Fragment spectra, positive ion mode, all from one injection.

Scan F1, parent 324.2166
dominant (over 50%): 289.180 [C18H25O3+]; 307.154; 307.190 [C18H27O4+]; 324.218 [C18H30NO4+ (precursor)]
major (20 to 50%): 229.123 [C15H17O2+]; 243.175 [C17H23O+]; 261.149 [C16H21O3+]; 261.185 [C17H25O2+]; 271.169 [C18H23O2+]; 283.131; 289.144
minor (5 to 20%): 95.085 [C7H11+]; 107.085 [C8H11+]; 109.066 [C7H9O+]; 109.101 [C8H13+]; 119.086 [C9H11+]; 123.081 [C8H11O+]; 133.101 [C10H13+]; 145.101 [C11H13+]; 147.117 [C11H15+]; 151.112 [C10H15O+]; 159.117 [C12H15+]; 173.133 [C13H17+]; 185.133; 191.107 [C12H15O2+]; 201.128; 205.122 [C13H17O2+]; 215.109; 219.138 [C14H19O2+]; 229.159 [C16H21O+]; 233.152; 243.138 [C16H19O2+]; 247.133 [C15H19O3+]; 247.170 [C16H23O2+]; 279.159 [C16H23O4+]; 306.177
Call: Likely formula C18H26O4 ([M+NH4]+, ion C18H30NO4+). (p = 0.97). Elutes at 7.9 min.

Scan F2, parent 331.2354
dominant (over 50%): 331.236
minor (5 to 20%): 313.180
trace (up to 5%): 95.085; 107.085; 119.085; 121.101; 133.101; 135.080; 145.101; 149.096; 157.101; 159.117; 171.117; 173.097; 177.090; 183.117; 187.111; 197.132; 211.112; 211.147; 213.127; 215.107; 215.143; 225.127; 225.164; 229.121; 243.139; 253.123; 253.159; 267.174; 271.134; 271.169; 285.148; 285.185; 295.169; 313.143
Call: The ion is C18H32N2NaO2+. This ion alone may not settle the call. Elutes at 7.9 min.

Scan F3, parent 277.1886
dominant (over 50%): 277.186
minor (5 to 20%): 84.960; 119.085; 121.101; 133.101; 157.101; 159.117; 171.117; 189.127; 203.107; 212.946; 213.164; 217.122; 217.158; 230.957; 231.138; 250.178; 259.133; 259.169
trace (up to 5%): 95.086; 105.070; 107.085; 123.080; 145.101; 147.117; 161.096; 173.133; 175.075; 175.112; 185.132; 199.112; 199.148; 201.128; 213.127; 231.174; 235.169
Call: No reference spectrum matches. Formula: undetermined. Precursor loses HCN to 250.178. Fragments with one fitting formula: 123.080 C8H11O+, 121.101 C9H13+, 107.085 C8H11+, 95.086 C7H11+. Elutes at 8.0 min.

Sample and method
Source given for the study: environmental samples
Instrument: Q Exactive
Preparation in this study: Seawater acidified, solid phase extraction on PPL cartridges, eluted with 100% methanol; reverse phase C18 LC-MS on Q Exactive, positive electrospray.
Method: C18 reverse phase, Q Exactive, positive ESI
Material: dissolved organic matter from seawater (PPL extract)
Extract: solid phase extraction (PPL), methanol
Project: Lab ETNP 2017 and 2018
